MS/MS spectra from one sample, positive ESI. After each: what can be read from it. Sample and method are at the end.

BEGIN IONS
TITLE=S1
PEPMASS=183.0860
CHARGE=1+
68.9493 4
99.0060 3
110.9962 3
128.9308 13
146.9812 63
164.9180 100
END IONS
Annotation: Ion formula C6H15O6+; adduct and structure open. A better scan would help confirm this. Much of the strong signal is not assigned to this ion. It comes off at 753 s. Collision energy 35.

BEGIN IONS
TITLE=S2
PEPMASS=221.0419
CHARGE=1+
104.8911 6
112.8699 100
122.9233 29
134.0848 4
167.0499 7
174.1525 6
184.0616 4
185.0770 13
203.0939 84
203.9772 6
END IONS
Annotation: Ion formula C6H14KO6+; adduct and structure open. This ion alone may not settle the call. Much of the strong signal is not assigned to this ion. It comes off at 756 s. Collision energy 35.

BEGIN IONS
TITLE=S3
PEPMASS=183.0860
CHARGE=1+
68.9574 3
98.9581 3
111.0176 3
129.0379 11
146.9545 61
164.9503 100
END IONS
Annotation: Best ion formula, uncertain: C6H15O6+. Much of the strong signal is not assigned to this ion. It comes off at 777 s. Collision energy 35.

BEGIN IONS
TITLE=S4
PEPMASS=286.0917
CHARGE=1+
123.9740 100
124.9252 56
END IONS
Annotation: Ion formula C12H16NO7+; adduct and structure open. A better scan would help confirm this. Much of the strong signal is not assigned to this ion. It comes off at 781 s. Collision energy 35.

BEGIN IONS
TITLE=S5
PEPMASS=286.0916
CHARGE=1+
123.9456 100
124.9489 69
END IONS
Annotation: Ion formula C12H16NO7+; adduct and structure open. A better scan would help confirm this. Much of the strong signal is not assigned to this ion. It comes off at 783 s. Collision energy 35.

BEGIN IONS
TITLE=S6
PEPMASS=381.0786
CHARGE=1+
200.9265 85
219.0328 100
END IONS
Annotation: Best ion formula, uncertain: C12H22KO11+. This ion alone may not settle the call. It comes off at 786 s. Collision energy 35.

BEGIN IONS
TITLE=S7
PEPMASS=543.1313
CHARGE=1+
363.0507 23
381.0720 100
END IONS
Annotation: Best ion formula, uncertain: C18H32KO16+. This ion alone may not settle the call. Much of the strong signal is not assigned to this ion. It comes off at 795 s. Collision energy 35.

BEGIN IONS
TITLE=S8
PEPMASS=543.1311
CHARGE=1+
363.1235 23
381.1154 100 C13H26KO10+
END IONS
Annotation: C18H32KO16+; most likely C18H32O16 as [M+K]+. No structure assigned. This ion alone may not settle the call. It comes off at 797 s. Collision energy 35.

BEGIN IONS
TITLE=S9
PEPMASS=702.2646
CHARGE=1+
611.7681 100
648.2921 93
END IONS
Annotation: Best ion formula, uncertain: C24H48NO22+. This ion alone may not settle the call. Much of the strong signal is not assigned to this ion. It comes off at 801 s. Collision energy 35.

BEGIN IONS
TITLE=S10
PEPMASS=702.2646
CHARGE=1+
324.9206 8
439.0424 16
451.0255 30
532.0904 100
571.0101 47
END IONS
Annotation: Best ion formula, uncertain: C24H48NO22+. This ion alone may not settle the call. Much of the strong signal is not assigned to this ion. It comes off at 805 s. Collision energy 35.

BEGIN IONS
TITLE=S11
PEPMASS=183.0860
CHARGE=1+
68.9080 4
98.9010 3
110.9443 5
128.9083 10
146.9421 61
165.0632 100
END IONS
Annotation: Best ion formula, uncertain: C6H15O6+. Much of the strong signal is not assigned to this ion. It comes off at 811 s. Collision energy 35.

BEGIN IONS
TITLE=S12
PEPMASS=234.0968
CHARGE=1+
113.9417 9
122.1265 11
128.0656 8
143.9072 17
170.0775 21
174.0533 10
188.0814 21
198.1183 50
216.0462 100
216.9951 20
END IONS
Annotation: Best ion formula, uncertain: C9H16NO6+. This ion alone may not settle the call. Much of the strong signal is not assigned to this ion. It comes off at 811 s. Collision energy 35.

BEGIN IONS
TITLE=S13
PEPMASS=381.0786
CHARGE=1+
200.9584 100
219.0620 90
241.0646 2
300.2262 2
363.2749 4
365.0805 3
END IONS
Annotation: Formula candidates: C10H22O13P+, score 0.44. It comes off at 812 s. Collision energy 35.

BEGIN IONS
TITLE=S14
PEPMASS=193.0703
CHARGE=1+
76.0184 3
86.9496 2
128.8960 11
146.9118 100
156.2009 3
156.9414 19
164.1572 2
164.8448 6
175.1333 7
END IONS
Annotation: Ion formula C7H13O6+; adduct and structure open. A better scan would help confirm this. Much of the strong signal is not assigned to this ion. The spectrum may be mixed. It comes off at 830 s. Collision energy 35.

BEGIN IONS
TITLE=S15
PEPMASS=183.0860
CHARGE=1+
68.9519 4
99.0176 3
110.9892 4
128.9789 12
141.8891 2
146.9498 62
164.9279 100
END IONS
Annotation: Best ion formula, uncertain: C6H15O6+. Much of the strong signal is not assigned to this ion. It comes off at 848 s. Collision energy 35.

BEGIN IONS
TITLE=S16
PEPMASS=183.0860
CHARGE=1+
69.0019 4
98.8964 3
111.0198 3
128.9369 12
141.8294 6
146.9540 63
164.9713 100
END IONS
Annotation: Ion formula C6H15O6+; adduct and structure open. A better scan would help confirm this. Much of the strong signal is not assigned to this ion. It comes off at 871 s. Collision energy 35.

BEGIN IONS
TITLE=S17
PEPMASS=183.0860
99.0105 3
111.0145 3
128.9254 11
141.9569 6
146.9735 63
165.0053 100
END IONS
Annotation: Best ion formula, uncertain: C6H15O6+. Much of the strong signal is not assigned to this ion. It comes off at 896 s. Collision energy 35.

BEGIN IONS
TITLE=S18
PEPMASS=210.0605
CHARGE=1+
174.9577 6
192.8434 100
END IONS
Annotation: Ion formula C6H12NO7+; adduct and structure open. A better scan would help confirm this. Much of the strong signal is not assigned to this ion. It comes off at 904 s. Collision energy 35.

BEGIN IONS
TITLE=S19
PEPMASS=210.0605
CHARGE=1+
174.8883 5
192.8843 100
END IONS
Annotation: Ion formula C6H12NO7+; adduct and structure open. A better scan would help confirm this. Much of the strong signal is not assigned to this ion. It comes off at 905 s. Collision energy 35.

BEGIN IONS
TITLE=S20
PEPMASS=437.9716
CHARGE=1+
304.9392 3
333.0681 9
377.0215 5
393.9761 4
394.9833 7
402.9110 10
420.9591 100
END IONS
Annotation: Reads as inorganic or metal-containing ion. It comes off at 919 s. Collision energy 35.

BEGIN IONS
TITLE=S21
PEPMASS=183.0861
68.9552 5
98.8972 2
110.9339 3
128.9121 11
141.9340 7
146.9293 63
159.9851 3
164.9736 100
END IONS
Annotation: Best ion formula, uncertain: C6H15O6+. Much of the strong signal is not assigned to this ion. It comes off at 920 s. Collision energy 35.

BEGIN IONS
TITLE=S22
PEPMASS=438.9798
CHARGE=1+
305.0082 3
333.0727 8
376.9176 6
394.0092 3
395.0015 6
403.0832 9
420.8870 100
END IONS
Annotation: Reads as inorganic or metal-containing ion. A better scan would help confirm this. It comes off at 920 s. Collision energy 35.

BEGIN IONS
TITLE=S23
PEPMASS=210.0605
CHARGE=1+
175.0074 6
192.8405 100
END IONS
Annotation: Ion formula C6H12NO7+; adduct and structure open. A better scan would help confirm this. Much of the strong signal is not assigned to this ion. It comes off at 926 s. Collision energy 35.

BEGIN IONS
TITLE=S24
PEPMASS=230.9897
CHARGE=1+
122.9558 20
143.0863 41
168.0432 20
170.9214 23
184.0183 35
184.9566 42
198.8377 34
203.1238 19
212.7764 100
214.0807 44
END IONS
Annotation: Best ion formula, uncertain: C6H8KO7+. This ion alone may not settle the call. Much of the strong signal is not assigned to this ion. It comes off at 926 s. Collision energy 35.

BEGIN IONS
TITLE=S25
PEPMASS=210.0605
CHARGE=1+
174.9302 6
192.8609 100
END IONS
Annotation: Ion formula C6H12NO7+; adduct and structure open. A better scan would help confirm this. Much of the strong signal is not assigned to this ion. It comes off at 927 s. Collision energy 35.

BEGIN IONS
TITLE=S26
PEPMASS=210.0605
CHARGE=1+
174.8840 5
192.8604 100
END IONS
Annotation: Ion formula C6H12NO7+; adduct and structure open. A better scan would help confirm this. Much of the strong signal is not assigned to this ion. It comes off at 929 s. Collision energy 35.

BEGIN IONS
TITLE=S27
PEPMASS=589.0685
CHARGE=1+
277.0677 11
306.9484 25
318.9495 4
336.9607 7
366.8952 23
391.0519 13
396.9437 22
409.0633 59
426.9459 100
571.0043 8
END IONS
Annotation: Formula candidates: C14H27N2O19P2+, score 0.11. It comes off at 929 s. Collision energy 35.

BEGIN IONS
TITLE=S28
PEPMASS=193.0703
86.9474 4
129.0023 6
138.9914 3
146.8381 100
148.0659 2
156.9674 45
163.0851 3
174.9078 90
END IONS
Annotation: Best ion formula, uncertain: C7H13O6+. A better scan would help confirm this. Much of the strong signal is not assigned to this ion. The spectrum may be mixed. It comes off at 940 s. Collision energy 35.

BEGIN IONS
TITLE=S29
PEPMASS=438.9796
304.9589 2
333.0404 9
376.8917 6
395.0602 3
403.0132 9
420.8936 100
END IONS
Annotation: Reads as inorganic or metal-containing ion. It comes off at 942 s. Collision energy 35.

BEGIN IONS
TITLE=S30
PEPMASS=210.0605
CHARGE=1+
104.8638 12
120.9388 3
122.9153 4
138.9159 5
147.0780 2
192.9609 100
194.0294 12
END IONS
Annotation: Ion formula C6H12NO7+; adduct and structure open. A better scan would help confirm this. Much of the strong signal is not assigned to this ion. It comes off at 943 s. Collision energy 35.

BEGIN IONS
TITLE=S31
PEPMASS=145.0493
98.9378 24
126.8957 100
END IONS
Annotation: Best ion formula, uncertain: C6H9O4+. Much of the strong signal is not assigned to this ion. It comes off at 954 s. Collision energy 35.

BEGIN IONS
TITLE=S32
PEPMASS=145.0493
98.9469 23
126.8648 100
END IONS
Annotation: Best ion formula, uncertain: C6H9O4+. Much of the strong signal is not assigned to this ion. It comes off at 956 s. Collision energy 35.

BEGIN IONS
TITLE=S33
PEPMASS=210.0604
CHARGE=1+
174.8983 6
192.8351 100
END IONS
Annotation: Ion formula C6H12NO7+; adduct and structure open. A better scan would help confirm this. Much of the strong signal is not assigned to this ion. It comes off at 976 s. Collision energy 35.

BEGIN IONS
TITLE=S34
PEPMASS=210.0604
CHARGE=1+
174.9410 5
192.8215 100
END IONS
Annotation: Ion formula C6H12NO7+; adduct and structure open. A better scan would help confirm this. Much of the strong signal is not assigned to this ion. It comes off at 978 s. Collision energy 35.

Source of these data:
Listed for the study as a whole: Petroselinum crispum, blank sample
Instrument: LTQ-FT (Thermo Fisher Scientific)
Sample: treatment: greenhouse grown, 34S labeled; tissue: shoot; cultivar: Paramount; organism: Petroselinum crispum
Title: LC-MS analysis of parsley
Repository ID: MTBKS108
